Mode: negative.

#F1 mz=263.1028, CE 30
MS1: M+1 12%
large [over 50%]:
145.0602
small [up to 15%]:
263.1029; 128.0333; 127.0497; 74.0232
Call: [M-H]- of C13H16N2O4, probably Phenylacetylglutamine, NC(=O)CCC(NC(=O)Cc1ccccc1)C(=O)O. Retention 6.1 min.
Annotated peaks: 74.0232 C2H4NO2- glycinate; 127.0497 C5H7N2O2-; 145.0602 C5H9N2O3- (piece *NC(CCC(N)=O)C(=O)O); 263.1029 C13H15N2O4- (precursor)
Possible structures for C13H16N2O4 [M-H]- (probability): Phenylacetylglutamine, NC(=O)CCC(NC(=O)Cc1ccccc1)C(=O)O 83%; not listed 17%

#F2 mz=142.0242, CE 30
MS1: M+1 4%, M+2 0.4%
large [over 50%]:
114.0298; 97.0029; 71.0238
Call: Ion C4H4N3O3-, likely [M-H]- of C4H5N3O3; structure open. Retention 6.1 min.
Annotated peaks: 71.0238 C2H3N2O-; 97.0029 C3HN2O2-; 114.0298 C3H4N3O2-

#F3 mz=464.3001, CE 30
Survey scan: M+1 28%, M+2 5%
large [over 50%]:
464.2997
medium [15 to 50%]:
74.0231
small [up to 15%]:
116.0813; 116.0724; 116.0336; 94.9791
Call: Ion C26H42NO6-, likely [M-H]- of C26H43NO6; structure open. Retention 6.1 min.
Annotated peaks: 74.0231 C2H4NO2-; 464.2997 C26H42NO6- (precursor)
Possible structures for C26H43NO6 [M-H]- (probability): glycohyocholic acid, CC(CCC(=O)NCC(=O)O)C1CCC2C3C(O)C(O)C4CC(O)CCC4(C)C3CCC12C 4%; CC(CCC(=O)NCC(=O)O)C1CCC2C3C(O)CC4CC(O)CCC4(C)C3CC(C)C12O 4%; CC(CCC(=O)NCC(=O)O)C1CCC2C3CC(O)C4C(O)CCCC4(C)C3CC(O)C12C 4%; CC(CCC(=O)NCC(=O)O)C1CCC2C3CC(O)C4CC(O)CCC4(C)C3CC(O)C12C 4%; not listed 84%

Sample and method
Organism: Homo sapiens
Mass spectrometer: Thermo Q Exactive Plus Orbitrap
Time: time point 11
Method: HILIC, negative mode
Material: jejunum lumen supernatant
Sample: factor: Time point 11
Project: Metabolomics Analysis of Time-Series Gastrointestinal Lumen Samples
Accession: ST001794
